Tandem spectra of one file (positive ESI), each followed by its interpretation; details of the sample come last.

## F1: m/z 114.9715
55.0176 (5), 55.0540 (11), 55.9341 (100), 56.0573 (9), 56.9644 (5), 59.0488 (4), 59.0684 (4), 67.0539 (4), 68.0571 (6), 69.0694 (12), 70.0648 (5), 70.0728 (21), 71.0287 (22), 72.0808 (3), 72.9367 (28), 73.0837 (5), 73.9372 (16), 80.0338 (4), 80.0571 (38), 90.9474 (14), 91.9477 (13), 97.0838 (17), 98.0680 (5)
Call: Reads as iron adduct ion (FeC2H5NO+). RT = 4.2 min

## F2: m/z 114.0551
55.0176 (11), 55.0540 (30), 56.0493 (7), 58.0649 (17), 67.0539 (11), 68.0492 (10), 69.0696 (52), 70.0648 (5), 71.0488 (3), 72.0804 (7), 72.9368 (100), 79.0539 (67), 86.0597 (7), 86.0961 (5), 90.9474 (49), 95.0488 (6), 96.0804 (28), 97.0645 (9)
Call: Ion formula probably C5H8NO2+. Some main peaks are unassigned, so the spectrum may be mixed. RT = 4.2 min

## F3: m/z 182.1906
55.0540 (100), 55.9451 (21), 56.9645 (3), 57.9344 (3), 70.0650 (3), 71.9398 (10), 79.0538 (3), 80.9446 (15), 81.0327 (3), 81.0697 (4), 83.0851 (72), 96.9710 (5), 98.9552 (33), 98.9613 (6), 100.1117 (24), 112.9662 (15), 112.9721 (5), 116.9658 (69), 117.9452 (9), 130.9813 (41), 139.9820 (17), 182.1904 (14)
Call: The ion is C12H24N+. Some main peaks are unassigned, so the spectrum may be mixed. RT = 4.3 min

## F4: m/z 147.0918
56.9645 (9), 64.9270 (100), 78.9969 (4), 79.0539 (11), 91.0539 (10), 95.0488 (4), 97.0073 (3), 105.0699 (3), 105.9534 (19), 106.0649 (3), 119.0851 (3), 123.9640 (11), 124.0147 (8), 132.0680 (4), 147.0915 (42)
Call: The ion is C9H11N2+. A better scan would help confirm this. Some main peaks are unassigned, so the spectrum may be mixed. RT = 4.5 min

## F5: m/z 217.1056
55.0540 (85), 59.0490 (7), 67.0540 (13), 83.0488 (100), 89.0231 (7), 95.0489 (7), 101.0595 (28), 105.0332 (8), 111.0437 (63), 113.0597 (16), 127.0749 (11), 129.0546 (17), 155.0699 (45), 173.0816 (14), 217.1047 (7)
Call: Unknown. RT = 4.9 min

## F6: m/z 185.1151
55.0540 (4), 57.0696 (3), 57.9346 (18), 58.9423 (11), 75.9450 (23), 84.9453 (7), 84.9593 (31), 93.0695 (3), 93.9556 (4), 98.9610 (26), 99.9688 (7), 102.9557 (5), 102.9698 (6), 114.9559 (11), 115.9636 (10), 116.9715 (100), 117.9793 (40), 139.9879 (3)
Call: Reads as inorganic or metal-containing ion. RT = 5.1 min

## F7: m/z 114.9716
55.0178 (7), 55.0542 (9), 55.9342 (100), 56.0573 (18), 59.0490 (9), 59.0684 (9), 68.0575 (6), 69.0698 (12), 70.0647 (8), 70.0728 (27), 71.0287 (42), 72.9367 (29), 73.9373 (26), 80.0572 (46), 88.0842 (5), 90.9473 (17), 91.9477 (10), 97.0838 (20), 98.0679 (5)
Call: Reads as iron adduct ion (FeC2H5NO+). RT = 5.3 min

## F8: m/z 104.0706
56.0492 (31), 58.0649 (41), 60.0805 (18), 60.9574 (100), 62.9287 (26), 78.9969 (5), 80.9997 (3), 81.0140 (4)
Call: Likely formula C4H9NO2 ([M+H]+, ion C4H10NO2+). Some main peaks are unassigned, so the spectrum may be mixed. RT = 5.4 min

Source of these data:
This injection: run type: blank; method: Orbitrap ID-X, LC-MS/MS
Data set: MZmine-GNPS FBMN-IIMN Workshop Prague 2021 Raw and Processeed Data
